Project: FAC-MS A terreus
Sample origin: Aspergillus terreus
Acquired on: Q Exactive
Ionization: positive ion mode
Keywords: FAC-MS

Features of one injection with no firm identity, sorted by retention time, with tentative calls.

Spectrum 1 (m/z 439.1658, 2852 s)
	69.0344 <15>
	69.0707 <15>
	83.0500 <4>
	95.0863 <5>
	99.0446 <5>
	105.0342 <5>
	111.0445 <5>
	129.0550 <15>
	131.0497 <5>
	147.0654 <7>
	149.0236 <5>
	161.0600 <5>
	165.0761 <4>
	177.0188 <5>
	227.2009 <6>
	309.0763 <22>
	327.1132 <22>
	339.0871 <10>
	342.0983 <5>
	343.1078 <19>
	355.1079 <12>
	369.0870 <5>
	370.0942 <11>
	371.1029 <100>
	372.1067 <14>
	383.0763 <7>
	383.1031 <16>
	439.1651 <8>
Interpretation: Low-mass fragments fit 147.0654 C6H11O4+, 129.0550 C6H9O3+, 111.0445 C6H7O2+, 99.0446 C5H7O2+.

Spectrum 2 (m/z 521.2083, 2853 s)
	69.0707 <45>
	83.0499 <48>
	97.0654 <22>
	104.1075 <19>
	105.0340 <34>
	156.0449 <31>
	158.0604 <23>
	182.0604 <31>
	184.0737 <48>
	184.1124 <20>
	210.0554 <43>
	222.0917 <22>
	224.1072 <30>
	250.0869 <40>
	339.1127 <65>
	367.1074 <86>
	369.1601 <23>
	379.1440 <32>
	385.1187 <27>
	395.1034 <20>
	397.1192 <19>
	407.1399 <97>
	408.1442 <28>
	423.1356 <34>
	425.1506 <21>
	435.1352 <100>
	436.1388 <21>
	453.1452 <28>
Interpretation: Low-mass fragments fit 104.1075 C5H14NO+, 97.0654 C6H9O+. Possible markers: 104.1075 (choline).

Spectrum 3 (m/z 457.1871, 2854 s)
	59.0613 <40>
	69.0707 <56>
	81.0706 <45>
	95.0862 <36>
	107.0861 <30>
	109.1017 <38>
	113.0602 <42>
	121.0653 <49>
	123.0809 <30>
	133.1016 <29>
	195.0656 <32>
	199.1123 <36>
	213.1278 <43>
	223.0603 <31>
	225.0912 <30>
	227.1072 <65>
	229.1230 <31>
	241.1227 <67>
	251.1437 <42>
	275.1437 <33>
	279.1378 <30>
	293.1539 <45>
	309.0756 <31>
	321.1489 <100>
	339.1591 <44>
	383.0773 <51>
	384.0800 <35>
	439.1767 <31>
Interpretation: Low-mass fragments fit 133.1016 C10H13+, 123.0809 C8H11O+, 121.0653 C8H9O+, 113.0602 C6H9O2+, 109.1017 C8H13+, 107.0861 C8H11+, 95.0862 C7H11+.

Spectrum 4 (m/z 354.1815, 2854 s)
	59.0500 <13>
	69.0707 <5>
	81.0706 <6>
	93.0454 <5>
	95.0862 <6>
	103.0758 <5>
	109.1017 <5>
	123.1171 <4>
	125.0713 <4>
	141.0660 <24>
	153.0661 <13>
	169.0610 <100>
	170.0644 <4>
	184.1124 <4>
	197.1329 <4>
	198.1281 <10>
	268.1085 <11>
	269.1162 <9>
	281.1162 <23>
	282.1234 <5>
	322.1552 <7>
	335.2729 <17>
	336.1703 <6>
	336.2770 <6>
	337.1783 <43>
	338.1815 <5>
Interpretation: Low-mass fragments fit 169.0610 C7H9N2O3+, 153.0661 C7H9N2O2+, 141.0660 C6H9N2O2+, 109.1017 C8H13+, 95.0862 C7H11+, 93.0454 C5H5N2+.

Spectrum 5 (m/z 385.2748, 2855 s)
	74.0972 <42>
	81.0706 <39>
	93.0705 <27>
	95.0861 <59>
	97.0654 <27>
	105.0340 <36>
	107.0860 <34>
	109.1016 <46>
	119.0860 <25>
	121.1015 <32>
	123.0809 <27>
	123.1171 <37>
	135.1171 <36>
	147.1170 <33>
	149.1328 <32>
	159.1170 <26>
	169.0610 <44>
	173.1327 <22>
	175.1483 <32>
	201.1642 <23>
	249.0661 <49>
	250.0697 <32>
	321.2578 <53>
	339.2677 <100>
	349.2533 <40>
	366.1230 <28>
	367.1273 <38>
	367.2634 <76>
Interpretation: Low-mass fragments fit 173.1327 C13H17+, 169.0610 C7H9N2O3+, 159.1170 C12H15+, 149.1328 C11H17+, 147.1170 C11H15+, 135.1171 C10H15+, 123.1171 C9H15+, 123.0809 C8H11O+, 121.1015 C9H13+, 119.0860 C9H11+, 109.1016 C8H13+, 107.0860 C8H11+, 97.0654 C6H9O+, 95.0861 C7H11+, 93.0705 C7H9+.

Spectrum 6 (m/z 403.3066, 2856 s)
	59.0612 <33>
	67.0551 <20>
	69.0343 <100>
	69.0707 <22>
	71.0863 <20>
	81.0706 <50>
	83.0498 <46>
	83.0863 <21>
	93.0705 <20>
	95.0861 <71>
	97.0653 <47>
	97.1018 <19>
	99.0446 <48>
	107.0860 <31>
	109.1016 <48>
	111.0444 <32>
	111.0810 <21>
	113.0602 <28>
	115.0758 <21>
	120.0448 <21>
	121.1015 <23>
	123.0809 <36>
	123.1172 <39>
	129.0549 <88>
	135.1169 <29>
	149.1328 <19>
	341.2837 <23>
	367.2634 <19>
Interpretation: Low-mass fragments fit 149.1328 C11H17+, 135.1169 C10H15+, 129.0549 C6H9O3+, 123.1172 C9H15+, 123.0809 C8H11O+, 121.1015 C9H13+, 115.0758 C6H11O2+, 113.0602 C6H9O2+, 111.0810 C7H11O+, 111.0444 C6H7O2+, 109.1016 C8H13+, 107.0860 C8H11+, 99.0446 C5H7O2+, 97.1018 C7H13+, 97.0653 C6H9O+, 95.0861 C7H11+, 93.0705 C7H9+.

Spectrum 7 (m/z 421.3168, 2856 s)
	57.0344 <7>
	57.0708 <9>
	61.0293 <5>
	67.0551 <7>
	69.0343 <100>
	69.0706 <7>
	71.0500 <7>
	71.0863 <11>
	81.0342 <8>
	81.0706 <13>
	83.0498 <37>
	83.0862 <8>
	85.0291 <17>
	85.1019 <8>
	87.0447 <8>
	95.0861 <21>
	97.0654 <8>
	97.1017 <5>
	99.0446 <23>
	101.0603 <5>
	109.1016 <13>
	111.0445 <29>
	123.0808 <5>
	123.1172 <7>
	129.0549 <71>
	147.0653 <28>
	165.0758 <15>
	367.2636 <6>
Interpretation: Low-mass fragments fit 165.0758 C6H13O5+, 147.0653 C6H11O4+, 129.0549 C6H9O3+, 123.1172 C9H15+, 123.0808 C8H11O+, 111.0445 C6H7O2+, 109.1016 C8H13+, 99.0446 C5H7O2+, 97.1017 C7H13+, 97.0654 C6H9O+, 95.0861 C7H11+, 87.0447 C4H7O2+, 85.0291 C4H5O2+.

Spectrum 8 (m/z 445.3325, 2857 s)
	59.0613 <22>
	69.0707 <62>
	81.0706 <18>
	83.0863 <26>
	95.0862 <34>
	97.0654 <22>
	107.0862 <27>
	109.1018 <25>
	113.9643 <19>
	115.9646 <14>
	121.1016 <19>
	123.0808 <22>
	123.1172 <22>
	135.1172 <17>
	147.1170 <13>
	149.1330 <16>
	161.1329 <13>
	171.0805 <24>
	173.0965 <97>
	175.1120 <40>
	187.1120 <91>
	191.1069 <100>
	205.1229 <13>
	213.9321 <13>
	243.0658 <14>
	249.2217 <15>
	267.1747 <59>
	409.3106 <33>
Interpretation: Low-mass fragments fit 171.0805 C12H11O+, 161.1329 C12H17+, 149.1330 C11H17+, 147.1170 C11H15+, 135.1172 C10H15+, 123.1172 C9H15+, 123.0808 C8H11O+, 121.1016 C9H13+, 109.1018 C8H13+, 107.0862 C8H11+, 97.0654 C6H9O+, 95.0862 C7H11+.

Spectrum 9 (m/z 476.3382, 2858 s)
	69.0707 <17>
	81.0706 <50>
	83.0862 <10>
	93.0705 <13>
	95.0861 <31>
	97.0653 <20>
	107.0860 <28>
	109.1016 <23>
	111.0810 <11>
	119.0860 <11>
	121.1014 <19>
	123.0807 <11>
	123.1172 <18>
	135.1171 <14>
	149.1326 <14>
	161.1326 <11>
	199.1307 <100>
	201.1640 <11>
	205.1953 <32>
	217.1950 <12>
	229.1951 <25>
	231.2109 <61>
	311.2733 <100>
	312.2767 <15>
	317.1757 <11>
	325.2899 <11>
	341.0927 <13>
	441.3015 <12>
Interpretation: Low-mass fragments fit 161.1326 C12H17+, 149.1326 C11H17+, 135.1171 C10H15+, 123.1172 C9H15+, 123.0807 C8H11O+, 121.1014 C9H13+, 119.0860 C9H11+, 111.0810 C7H11O+, 109.1016 C8H13+, 107.0860 C8H11+, 97.0653 C6H9O+, 95.0861 C7H11+, 93.0705 C7H9+.

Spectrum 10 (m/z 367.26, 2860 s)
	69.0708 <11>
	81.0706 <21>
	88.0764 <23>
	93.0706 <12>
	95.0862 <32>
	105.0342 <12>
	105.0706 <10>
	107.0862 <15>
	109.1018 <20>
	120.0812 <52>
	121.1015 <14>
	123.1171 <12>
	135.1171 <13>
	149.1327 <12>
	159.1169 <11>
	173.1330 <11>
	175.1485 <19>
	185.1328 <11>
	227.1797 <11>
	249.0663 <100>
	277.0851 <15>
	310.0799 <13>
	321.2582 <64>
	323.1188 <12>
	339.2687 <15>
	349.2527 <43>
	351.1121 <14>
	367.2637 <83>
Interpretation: Low-mass fragments fit 173.1330 C13H17+, 159.1169 C12H15+, 149.1327 C11H17+, 135.1171 C10H15+, 123.1171 C9H15+, 121.1015 C9H13+, 120.0812 C8H10N+, 109.1018 C8H13+, 107.0862 C8H11+, 105.0706 C8H9+, 95.0862 C7H11+. Possible markers: 120.0812 (phenylalanine immonium).

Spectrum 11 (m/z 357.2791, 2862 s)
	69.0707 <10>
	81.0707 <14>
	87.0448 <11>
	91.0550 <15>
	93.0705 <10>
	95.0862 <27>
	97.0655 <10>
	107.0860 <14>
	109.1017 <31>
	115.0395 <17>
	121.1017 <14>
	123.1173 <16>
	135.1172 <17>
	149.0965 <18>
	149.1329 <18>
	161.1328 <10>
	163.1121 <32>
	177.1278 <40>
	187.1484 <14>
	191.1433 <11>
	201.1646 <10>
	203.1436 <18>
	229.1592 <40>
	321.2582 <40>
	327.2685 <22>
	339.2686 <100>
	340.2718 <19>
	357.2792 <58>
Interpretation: Low-mass fragments fit 163.1121 C11H15O+, 161.1328 C12H17+, 149.1329 C11H17+, 149.0965 C10H13O+, 135.1172 C10H15+, 123.1173 C9H15+, 121.1017 C9H13+, 115.0395 C5H7O3+, 109.1017 C8H13+, 107.0860 C8H11+, 97.0655 C6H9O+, 95.0862 C7H11+, 93.0705 C7H9+.

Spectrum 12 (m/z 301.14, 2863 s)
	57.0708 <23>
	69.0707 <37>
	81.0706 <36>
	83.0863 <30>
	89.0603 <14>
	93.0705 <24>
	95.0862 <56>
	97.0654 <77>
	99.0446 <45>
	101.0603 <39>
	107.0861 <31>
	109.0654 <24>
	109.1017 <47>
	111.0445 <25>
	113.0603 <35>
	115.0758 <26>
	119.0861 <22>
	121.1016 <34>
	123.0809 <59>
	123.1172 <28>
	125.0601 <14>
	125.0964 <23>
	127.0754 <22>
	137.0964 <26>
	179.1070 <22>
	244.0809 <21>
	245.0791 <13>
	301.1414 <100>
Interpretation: Low-mass fragments fit 137.0964 C9H13O+, 127.0754 C7H11O2+, 125.0964 C8H13O+, 125.0601 C7H9O2+, 123.1172 C9H15+, 123.0809 C8H11O+, 121.1016 C9H13+, 119.0861 C9H11+, 115.0758 C6H11O2+, 113.0603 C6H9O2+, 111.0445 C6H7O2+, 109.1017 C8H13+, 109.0654 C7H9O+, 107.0861 C8H11+, 101.0603 C5H9O2+, 99.0446 C5H7O2+, 97.0654 C6H9O+, 95.0862 C7H11+, 93.0705 C7H9+, 89.0603 C4H9O2+. Possible markers: 89.0603 (polyethylene glycol unit).

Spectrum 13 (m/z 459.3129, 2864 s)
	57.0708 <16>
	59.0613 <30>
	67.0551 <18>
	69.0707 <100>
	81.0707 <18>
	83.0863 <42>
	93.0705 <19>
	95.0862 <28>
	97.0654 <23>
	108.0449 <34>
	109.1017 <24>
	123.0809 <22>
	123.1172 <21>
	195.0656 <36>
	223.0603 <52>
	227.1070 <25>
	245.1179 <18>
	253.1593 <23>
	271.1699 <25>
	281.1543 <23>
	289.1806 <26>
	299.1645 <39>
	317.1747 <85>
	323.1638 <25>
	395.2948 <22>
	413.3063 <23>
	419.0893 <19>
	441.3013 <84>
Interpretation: Low-mass fragments fit 123.1172 C9H15+, 123.0809 C8H11O+, 109.1017 C8H13+, 108.0449 C6H6NO+, 97.0654 C6H9O+, 93.0705 C7H9+.

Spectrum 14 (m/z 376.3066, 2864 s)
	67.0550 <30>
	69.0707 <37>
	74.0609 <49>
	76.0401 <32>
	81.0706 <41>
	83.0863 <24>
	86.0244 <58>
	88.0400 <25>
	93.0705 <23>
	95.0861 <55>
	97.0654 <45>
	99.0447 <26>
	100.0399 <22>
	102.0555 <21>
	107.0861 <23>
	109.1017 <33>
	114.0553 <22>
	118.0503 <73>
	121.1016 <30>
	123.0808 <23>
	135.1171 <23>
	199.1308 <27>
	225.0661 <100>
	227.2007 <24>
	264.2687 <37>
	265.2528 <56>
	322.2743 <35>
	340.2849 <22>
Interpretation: Low-mass fragments fit 135.1171 C10H15+, 123.0808 C8H11O+, 121.1016 C9H13+, 118.0503 C4H8NO3+, 114.0553 C5H8NO2+, 109.1017 C8H13+, 107.0861 C8H11+, 102.0555 C4H8NO2+, 100.0399 C4H6NO2+, 99.0447 C5H7O2+, 97.0654 C6H9O+, 95.0861 C7H11+, 93.0705 C7H9+.

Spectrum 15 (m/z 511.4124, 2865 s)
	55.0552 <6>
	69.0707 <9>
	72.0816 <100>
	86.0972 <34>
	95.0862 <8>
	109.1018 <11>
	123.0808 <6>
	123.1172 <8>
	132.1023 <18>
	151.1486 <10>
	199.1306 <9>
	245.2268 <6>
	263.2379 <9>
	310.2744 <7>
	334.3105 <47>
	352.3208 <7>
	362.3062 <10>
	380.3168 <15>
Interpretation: Low-mass fragments fit 151.1486 C11H19+, 132.1023 C6H14NO2+, 123.1172 C9H15+, 123.0808 C8H11O+, 109.1018 C8H13+, 95.0862 C7H11+.
